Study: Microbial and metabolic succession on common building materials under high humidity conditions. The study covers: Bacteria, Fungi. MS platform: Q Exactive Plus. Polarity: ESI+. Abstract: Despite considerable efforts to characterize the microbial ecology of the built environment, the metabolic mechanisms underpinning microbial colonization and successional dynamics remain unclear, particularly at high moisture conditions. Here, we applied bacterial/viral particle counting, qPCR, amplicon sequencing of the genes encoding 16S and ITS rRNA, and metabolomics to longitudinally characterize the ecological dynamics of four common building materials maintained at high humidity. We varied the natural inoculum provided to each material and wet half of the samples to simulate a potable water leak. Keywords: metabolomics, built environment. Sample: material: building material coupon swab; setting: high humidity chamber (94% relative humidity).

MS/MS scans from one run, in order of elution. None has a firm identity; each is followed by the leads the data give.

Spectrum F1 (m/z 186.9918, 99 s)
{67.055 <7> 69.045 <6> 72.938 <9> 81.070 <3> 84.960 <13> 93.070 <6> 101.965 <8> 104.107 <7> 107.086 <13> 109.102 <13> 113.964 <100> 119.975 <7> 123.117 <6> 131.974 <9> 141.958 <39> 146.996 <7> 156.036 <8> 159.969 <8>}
Reads as inorganic or metal-containing ion.

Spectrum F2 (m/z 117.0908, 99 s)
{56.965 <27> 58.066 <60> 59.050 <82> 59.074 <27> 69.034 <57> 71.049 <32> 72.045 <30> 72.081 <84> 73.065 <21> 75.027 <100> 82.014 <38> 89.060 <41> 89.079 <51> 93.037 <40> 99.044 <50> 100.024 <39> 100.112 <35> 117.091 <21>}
Best ion formula, uncertain: C6H13O2+. Some main peaks are unassigned, so the spectrum may be mixed.

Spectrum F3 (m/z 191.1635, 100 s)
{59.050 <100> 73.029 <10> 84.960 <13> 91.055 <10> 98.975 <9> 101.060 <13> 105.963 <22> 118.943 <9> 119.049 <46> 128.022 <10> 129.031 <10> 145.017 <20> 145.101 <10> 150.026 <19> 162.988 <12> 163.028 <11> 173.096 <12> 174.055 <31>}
Ion C10H23O3+, likely [M+H]+ of C10H22O3; structure open. Some main peaks are unassigned, so the spectrum may be mixed.

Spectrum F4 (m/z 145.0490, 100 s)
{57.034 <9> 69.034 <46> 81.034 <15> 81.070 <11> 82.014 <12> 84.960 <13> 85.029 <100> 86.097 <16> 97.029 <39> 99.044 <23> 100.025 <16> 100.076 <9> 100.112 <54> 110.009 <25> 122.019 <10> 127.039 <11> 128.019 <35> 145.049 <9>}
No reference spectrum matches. No confident formula. Losses from the precursor: H2O to 127.039, CH2O2 to 99.044, C2H4O2 to 85.029, CH2O2 + H2O to 81.034. By mass alone: 85.029 C4H5O2+, 81.034 C5H5O+, 69.034 C4H5O+, 57.034 C3H5O+.

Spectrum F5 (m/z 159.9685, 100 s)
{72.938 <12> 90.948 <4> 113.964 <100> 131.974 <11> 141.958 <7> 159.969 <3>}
Reads as inorganic or metal-containing ion.

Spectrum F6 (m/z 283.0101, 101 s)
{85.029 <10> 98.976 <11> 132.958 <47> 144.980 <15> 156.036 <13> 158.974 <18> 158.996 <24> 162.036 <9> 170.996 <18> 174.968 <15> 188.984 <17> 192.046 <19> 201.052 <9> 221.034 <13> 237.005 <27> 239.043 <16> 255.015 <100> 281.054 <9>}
Reads as metal adduct ion.

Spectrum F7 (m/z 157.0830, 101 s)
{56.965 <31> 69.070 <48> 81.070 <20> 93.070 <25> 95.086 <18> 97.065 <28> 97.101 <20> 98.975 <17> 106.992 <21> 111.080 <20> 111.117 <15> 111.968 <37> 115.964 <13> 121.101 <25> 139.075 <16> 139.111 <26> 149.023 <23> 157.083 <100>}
Best ion formula, uncertain: C6H14NaO3+. This scan alone may not settle the call. Some main peaks are unassigned, so the spectrum may be mixed.

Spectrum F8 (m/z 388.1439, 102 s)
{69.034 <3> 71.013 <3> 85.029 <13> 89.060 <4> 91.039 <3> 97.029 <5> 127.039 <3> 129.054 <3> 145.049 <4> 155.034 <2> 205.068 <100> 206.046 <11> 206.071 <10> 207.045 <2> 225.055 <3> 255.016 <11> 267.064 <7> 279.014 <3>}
Ion C13H26NO12+, likely [M+NH4]+ of C13H22O12; structure open. Some main peaks are unassigned, so the spectrum may be mixed.

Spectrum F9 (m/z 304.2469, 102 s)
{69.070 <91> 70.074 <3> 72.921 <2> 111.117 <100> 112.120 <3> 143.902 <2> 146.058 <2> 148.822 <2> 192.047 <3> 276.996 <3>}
[M+NH4]+ of C16H30O4; best candidate, uncertain: 2,2,4-Trimethyl-1,3-pentadienol diisobutyrate, CC(C)C(=O)OCC(C)(C)C(OC(=O)C(C)C)C(C)C.
Possible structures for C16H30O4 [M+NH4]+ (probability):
- 2,2,4-Trimethyl-1,3-pentadienol diisobutyrate, CC(C)C(=O)OCC(C)(C)C(OC(=O)C(C)C)C(C)C, p=0.65
- (3-butanoyloxy-2,2,4-trimethylpentyl) butanoate, CCCC(=O)OCC(C)(C)C(OC(=O)CCC)C(C)C, p=0.04
- other, p=0.31

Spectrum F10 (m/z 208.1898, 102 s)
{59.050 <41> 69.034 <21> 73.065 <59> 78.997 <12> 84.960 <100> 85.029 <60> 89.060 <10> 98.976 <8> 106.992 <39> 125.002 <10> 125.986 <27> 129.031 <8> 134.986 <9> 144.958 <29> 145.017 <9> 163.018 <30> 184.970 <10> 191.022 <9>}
Main product ions: 89.060 C4H9O2+, 73.065 C4H9O+, 69.034 C4H5O+, 59.050 C3H7O+. Best ion formula, uncertain: C10H26NO3+. Some main peaks are unassigned, so the spectrum may be mixed.

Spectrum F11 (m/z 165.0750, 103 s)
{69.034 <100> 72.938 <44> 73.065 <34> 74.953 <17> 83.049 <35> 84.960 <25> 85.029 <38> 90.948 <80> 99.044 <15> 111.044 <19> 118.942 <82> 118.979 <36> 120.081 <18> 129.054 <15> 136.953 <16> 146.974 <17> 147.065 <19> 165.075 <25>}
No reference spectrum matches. No confident formula. Losses from the precursor: H2O to 147.065, 2 H2O to 129.054, 3 H2O to 111.044. By mass alone: 99.044 C5H7O2+, 73.065 C4H9O+.

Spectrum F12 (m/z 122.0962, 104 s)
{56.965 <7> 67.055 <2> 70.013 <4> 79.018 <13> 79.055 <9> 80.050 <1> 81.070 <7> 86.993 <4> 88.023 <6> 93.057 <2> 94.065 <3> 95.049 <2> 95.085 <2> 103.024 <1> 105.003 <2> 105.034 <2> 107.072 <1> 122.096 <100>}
Ion formula C8H12N+; adduct and structure open. This scan alone may not settle the call.

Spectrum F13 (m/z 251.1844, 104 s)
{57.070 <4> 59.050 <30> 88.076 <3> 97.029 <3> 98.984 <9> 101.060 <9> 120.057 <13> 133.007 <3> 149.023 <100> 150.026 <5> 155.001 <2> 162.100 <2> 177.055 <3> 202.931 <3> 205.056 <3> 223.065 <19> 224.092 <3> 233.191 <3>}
Best ion formula, uncertain: C12H27O5+. The call may need more than this one scan. Some main peaks are unassigned, so the spectrum may be mixed.

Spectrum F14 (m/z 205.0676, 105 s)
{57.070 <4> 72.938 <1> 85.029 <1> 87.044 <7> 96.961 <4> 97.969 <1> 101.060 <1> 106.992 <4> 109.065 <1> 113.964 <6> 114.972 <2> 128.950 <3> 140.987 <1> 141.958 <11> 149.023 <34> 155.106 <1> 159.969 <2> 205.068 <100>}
Best ion formula, uncertain: C6H14NaO6+.

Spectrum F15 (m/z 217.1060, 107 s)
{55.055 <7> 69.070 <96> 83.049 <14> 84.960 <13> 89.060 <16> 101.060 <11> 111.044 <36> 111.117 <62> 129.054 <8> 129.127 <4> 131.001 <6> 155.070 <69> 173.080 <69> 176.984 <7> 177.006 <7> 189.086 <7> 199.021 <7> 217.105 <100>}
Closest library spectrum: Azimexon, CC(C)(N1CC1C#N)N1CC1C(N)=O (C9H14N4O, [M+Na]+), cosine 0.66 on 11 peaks; too weak to name it. Candidate ion formulas, none certain: C10H17O5+ (score 0.88, explains 75%). The first would be C10H16O5 as [M+H]+. Assuming C10H17O5+: fragment formulas: 173.080 C8H13O4+, 155.070 C8H11O3+, 111.117 C8H15+, 69.070 C5H9+.

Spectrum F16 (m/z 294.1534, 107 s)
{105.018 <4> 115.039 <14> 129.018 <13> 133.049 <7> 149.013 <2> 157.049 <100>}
Peaks explained: 157.049 C7H9O4+, 115.039 C5H7O3+. Likely Triethyl citrate, CCOC(=O)CC(O)(CC(=O)OCC)C(=O)OCC (C12H20O7, [M+NH4]+).
Possible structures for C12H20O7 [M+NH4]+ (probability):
- Triethyl citrate, CCOC(=O)CC(O)(CC(=O)OCC)C(=O)OCC, p=0.86
- other, p=0.14

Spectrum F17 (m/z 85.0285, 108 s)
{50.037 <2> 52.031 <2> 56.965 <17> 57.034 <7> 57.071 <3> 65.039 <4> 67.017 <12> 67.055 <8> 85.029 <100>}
Ion formula C4H5O2+; adduct and structure open. This scan alone may not settle the call.

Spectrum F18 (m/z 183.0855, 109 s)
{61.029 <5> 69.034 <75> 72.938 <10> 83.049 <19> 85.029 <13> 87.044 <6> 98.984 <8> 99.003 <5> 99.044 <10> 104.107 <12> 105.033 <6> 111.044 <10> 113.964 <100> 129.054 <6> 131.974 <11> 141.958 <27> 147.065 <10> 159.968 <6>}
Assigned ions: 85.029 C4H5O2+, 83.049 C5H7O+, 69.034 C4H5O+. Ion formula C6H15O6+; adduct and structure open. Some main peaks are unassigned, so the spectrum may be mixed.

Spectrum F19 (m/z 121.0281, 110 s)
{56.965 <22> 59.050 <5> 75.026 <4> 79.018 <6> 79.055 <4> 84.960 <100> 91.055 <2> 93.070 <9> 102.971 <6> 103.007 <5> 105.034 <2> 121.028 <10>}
Best ion formula, uncertain: C7H5O2+. Possibly formed in the source. Some main peaks are unassigned, so the spectrum may be mixed.

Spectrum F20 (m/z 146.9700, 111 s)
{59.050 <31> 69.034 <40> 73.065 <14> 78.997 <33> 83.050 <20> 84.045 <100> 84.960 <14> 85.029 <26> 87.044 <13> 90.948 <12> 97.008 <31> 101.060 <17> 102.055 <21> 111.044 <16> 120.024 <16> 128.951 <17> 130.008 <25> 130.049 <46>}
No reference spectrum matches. No confident formula.

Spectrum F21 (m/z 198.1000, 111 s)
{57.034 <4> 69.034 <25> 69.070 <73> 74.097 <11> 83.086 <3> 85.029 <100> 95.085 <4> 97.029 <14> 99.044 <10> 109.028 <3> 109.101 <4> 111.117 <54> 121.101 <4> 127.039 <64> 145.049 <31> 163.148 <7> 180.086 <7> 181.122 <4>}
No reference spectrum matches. No confident formula. By mass alone: 74.097 C4H12N+, 69.070 C5H9+.

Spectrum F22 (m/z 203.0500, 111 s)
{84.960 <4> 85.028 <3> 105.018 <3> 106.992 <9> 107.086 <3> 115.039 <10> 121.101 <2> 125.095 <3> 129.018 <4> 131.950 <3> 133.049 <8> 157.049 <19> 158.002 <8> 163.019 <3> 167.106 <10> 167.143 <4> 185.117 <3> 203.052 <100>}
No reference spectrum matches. No confident formula. By mass alone: 115.039 C5H7O3+, 85.028 C4H5O2+.

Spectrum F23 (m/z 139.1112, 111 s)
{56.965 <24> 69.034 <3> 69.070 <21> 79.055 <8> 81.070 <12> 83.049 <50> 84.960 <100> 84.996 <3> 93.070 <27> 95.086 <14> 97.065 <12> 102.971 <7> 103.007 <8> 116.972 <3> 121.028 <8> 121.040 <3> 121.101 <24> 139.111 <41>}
Fragment formulas: 121.101 C9H13+, 93.070 C7H9+, 83.049 C5H7O+, 69.070 C5H9+. Ion formula C9H15O+; adduct and structure open.
Possible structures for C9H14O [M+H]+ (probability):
- Trans,cis-2,6-Nonadienal, CCC=CCCC=CC=O, p=0.14
- 7-methyloct-6-en-1-yn-3-ol, C#CC(O)CCC=C(C)C, p=0.05
- CC(C)C1C=CC(=O)CC1, p=0.05
- other, p=0.76

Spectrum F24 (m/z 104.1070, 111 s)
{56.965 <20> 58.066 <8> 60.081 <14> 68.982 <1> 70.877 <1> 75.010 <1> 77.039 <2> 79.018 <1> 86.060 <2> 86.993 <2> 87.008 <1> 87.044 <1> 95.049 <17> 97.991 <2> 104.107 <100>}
Best ion formula, uncertain: C5H14NO+.

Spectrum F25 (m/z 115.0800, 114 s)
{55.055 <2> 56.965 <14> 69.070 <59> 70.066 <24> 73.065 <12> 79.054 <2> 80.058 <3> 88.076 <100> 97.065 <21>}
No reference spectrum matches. No confident formula.
